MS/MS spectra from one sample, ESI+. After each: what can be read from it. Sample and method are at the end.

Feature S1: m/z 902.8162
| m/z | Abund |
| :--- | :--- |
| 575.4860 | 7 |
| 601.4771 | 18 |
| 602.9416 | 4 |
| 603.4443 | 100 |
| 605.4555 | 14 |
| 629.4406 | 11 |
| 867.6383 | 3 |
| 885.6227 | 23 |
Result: Ion formula probably C57H108NO6+. A better scan would help confirm this. Some main peaks are unassigned, so the spectrum may be mixed. Observed at 1557 s.

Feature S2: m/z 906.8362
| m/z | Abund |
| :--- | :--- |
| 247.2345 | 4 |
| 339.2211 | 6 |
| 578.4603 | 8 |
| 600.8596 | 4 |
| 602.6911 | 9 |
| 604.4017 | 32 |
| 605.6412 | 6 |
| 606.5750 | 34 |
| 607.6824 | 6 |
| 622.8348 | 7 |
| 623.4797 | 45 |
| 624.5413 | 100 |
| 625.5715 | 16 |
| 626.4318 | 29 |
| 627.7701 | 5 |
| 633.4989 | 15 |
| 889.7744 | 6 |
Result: Ion formula probably C57H110NO6+. What was isolated is the M+2 isotope of that ion. Observed at 1612 s.

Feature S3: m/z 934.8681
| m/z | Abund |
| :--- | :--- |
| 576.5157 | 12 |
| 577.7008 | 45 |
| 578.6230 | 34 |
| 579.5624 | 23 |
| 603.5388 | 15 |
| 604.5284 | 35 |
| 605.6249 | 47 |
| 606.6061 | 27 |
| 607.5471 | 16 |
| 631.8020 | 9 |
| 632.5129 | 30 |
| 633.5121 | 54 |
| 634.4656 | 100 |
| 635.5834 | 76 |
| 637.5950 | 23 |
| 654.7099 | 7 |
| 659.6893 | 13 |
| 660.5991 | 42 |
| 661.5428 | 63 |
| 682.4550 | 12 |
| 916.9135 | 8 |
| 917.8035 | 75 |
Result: Ion formula probably C59H114NO6+. What was isolated is the M+2 isotope of that ion. Observed at 1691 s.

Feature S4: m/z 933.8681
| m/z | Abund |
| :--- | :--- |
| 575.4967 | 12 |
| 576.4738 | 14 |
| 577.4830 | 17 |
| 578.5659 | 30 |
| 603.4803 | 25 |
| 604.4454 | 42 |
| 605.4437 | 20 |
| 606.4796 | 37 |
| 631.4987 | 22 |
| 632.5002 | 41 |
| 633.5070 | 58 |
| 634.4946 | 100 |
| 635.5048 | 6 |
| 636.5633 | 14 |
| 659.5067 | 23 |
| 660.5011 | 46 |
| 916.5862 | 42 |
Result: Ion formula probably C59H114NO6+. What was isolated is the M+1 isotope of that ion. Observed at 1701 s.

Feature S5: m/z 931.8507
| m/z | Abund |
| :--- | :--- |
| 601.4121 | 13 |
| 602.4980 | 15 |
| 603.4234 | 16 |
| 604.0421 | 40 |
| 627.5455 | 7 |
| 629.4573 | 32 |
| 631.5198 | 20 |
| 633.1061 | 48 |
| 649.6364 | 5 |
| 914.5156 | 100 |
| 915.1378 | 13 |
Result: Ion formula probably C59H112NO6+. What was isolated is the M+1 isotope of that ion. Observed at 1578 s.

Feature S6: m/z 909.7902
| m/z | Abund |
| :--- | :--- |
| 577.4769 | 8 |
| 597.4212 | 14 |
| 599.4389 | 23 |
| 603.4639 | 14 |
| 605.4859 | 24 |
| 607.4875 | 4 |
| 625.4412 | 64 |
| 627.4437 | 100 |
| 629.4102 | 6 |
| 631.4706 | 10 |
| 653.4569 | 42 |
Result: Ion formula probably C57H106NaO6+. Another ion of the same compound would help confirm this. Some main peaks are unassigned, so the spectrum may be mixed. Observed at 1651 s.

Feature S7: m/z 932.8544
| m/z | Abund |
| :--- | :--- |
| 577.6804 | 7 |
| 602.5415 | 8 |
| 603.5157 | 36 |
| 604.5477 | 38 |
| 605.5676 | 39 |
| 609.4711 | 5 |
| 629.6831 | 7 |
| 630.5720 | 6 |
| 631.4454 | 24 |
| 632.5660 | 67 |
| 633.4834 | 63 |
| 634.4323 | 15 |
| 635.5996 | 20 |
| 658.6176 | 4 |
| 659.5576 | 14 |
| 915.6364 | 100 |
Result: Ion formula probably C59H114NO6+. A better scan would help confirm this. Some main peaks are unassigned, so the spectrum may be mixed. Observed at 1615 s.

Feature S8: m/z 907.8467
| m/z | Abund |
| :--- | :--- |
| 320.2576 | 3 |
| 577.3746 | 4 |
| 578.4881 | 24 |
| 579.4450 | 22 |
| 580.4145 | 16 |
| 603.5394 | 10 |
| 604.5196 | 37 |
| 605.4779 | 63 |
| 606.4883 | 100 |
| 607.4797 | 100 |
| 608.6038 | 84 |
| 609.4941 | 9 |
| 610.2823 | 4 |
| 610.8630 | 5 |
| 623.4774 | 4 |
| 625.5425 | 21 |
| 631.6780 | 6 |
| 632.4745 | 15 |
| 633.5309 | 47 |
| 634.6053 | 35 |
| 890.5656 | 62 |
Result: Ion formula probably C57H112NO6+. What was isolated is the M+1 isotope of that ion. Observed at 1643 s.

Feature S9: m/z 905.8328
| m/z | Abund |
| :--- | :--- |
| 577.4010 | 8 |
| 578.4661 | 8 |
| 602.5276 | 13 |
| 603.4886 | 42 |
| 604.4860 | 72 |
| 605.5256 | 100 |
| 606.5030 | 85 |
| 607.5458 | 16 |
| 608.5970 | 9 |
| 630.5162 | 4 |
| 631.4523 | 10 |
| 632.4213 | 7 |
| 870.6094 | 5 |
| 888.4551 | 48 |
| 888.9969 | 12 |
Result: Ion formula probably C57H110NO6+. What was isolated is the M+1 isotope of that ion. Observed at 1563 s.

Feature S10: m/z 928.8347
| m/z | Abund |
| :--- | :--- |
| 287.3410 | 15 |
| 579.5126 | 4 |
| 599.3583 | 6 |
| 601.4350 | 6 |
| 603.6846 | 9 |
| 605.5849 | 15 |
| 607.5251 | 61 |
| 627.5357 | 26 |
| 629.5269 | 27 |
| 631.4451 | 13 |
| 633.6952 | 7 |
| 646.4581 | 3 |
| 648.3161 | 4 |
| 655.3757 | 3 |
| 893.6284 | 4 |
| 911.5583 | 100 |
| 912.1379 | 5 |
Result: Ion formula probably C59H110NO6+. Some main peaks are unassigned, so the spectrum may be mixed. Observed at 1611 s.

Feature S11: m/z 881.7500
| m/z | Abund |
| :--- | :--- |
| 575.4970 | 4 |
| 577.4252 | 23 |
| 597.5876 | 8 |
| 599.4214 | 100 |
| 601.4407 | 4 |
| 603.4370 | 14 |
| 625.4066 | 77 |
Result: Ion formula probably C55H102NaO6+. Another ion of the same compound would help confirm this. Some main peaks are unassigned, so the spectrum may be mixed. Observed at 1587 s.

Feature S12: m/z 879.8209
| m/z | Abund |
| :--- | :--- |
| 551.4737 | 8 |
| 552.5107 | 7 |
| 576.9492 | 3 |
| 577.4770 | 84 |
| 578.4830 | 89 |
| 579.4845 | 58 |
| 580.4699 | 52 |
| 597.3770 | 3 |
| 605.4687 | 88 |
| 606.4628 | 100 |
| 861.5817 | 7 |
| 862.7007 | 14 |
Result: Ion formula probably C55H108NO6+. What was isolated is the M+1 isotope of that ion. Observed at 1627 s.

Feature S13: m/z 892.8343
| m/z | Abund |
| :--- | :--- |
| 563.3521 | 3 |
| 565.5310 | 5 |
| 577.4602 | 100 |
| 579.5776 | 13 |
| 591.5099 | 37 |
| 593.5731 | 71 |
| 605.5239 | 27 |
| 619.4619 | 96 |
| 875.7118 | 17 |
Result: Ion formula probably C56H110NO6+. A better scan would help confirm this. Some main peaks are unassigned, so the spectrum may be mixed. Observed at 1678 s.

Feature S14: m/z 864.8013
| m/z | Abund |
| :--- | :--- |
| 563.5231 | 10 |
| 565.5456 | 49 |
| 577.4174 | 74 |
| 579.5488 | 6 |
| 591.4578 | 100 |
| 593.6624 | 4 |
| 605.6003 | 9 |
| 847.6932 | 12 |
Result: Ion formula probably C54H106NO6+. A better scan would help confirm this. Some main peaks are unassigned, so the spectrum may be mixed. Observed at 1596 s.

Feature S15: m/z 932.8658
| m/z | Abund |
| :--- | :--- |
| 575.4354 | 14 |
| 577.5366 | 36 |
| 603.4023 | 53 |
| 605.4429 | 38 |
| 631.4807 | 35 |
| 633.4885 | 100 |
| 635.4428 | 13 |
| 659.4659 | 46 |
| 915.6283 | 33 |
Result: Ion formula probably C59H114NO6+. A better scan would help confirm this. Some main peaks are unassigned, so the spectrum may be mixed. Observed at 1700 s.

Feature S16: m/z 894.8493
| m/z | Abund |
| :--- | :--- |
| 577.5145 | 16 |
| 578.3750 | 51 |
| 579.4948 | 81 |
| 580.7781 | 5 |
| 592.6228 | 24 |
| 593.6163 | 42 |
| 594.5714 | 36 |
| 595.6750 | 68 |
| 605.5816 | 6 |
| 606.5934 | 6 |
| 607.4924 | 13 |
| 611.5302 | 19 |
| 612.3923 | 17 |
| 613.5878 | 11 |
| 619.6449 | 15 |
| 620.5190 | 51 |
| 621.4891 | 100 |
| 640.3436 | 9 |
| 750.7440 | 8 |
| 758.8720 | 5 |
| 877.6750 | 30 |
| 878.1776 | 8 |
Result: Ion formula probably C56H112NO6+. Some main peaks are unassigned, so the spectrum may be mixed. Observed at 1675 s.

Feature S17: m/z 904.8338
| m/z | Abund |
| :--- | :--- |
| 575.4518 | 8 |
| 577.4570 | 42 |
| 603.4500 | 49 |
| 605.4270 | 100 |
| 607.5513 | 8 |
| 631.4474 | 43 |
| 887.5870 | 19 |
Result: Ion formula probably C57H110NO6+. Some main peaks are unassigned, so the spectrum may be mixed. Observed at 1625 s.

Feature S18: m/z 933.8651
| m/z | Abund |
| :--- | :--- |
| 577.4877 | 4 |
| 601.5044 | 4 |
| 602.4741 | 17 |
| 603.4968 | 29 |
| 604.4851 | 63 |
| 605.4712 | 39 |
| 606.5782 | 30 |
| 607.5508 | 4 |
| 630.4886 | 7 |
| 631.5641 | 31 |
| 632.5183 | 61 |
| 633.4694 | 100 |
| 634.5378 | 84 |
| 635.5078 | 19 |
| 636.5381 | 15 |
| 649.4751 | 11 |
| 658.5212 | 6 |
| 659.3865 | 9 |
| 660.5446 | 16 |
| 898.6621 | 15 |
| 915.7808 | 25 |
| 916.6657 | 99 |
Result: Ion formula probably C59H114NO6+. What was isolated is the M+1 isotope of that ion. Observed at 1632 s.

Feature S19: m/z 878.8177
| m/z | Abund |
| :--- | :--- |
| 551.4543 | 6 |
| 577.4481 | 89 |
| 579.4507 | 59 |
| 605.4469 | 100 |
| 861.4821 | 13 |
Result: Ion formula probably C55H108NO6+. Some main peaks are unassigned, so the spectrum may be mixed. Observed at 1629 s.

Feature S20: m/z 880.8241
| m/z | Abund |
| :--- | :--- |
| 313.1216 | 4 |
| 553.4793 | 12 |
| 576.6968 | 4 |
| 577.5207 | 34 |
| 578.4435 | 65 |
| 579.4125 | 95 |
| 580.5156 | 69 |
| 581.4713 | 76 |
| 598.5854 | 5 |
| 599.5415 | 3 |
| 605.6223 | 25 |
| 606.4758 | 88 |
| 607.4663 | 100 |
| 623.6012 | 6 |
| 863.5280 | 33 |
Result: Ion formula probably C55H108NO6+. What was isolated is the M+2 isotope of that ion. Observed at 1633 s.

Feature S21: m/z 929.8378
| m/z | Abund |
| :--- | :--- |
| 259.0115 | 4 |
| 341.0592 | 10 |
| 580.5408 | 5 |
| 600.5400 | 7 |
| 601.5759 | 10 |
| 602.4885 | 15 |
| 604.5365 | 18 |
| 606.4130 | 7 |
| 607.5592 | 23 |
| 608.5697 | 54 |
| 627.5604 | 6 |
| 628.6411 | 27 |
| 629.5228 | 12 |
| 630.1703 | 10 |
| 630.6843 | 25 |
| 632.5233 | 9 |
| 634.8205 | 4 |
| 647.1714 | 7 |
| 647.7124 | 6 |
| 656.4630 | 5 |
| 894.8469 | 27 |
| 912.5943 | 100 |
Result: Ion formula probably C59H110NO6+. What was isolated is the M+1 isotope of that ion. Observed at 1614 s.

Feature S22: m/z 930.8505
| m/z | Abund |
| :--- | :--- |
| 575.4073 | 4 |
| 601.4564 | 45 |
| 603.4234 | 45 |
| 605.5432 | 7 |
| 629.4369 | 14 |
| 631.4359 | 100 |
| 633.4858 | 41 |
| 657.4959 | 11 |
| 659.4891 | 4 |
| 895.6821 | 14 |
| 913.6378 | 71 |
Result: Ion formula probably C59H112NO6+. Some main peaks are unassigned, so the spectrum may be mixed. Observed at 1670 s.

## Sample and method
Organism: Mus musculus
MS platform: LTQ-FT Thermo Scientific
Material: hepatocyte lipid droplets
Method: TG positive mode LC-MS, LTQ ion trap
Treatment: fasted, normal chow diet
Genotype: wild type
Data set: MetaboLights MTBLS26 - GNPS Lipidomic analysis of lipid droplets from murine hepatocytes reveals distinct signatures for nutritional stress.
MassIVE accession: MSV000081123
